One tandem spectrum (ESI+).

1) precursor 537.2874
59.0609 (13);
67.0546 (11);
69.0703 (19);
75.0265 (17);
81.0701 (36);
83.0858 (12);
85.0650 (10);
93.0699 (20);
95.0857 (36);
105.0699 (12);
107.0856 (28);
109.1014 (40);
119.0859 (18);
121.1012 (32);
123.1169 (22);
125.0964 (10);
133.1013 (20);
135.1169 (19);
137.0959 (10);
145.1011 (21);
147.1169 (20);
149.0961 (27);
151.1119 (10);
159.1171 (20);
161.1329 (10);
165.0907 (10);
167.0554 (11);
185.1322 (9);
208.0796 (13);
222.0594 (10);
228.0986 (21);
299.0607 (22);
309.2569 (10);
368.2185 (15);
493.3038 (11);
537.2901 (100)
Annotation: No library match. Formula: undetermined. Low-mass fragments fit 161.1329 C12H17+, 159.1171 C12H15+, 147.1169 C11H15+, 145.1011 C11H13+, 135.1169 C10H15+, 133.1013 C10H13+, 125.0964 C8H13O+, 123.1169 C9H15+, 121.1012 C9H13+, 119.0859 C9H11+, 109.1014 C8H13+, 107.0856 C8H11+, 105.0699 C8H9+, 95.0857 C7H11+, 93.0699 C7H9+, 85.0650 C5H9O+, 83.0858 C6H11+, 81.0701 C6H9+, 69.0703 C5H9+, 67.0546 C5H7+, 59.0609 C2H7N2+. Retention 4.9 min.

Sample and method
Organism: Rattus norvegicus
Acquired on: Q Exactive
Study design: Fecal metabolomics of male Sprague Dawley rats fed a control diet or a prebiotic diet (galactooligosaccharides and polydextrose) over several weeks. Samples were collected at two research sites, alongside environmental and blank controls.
Preparation in this study: Fecal pellets (50 mg) extracted with 50% MeOH, bead homogenized, lyophilized, resuspended in 50% MeOH; Vanquish UHPLC Kinetex C18, Q Exactive, positive mode, MS/MS.
Run details: material: feces
Title: ONR RatStudy
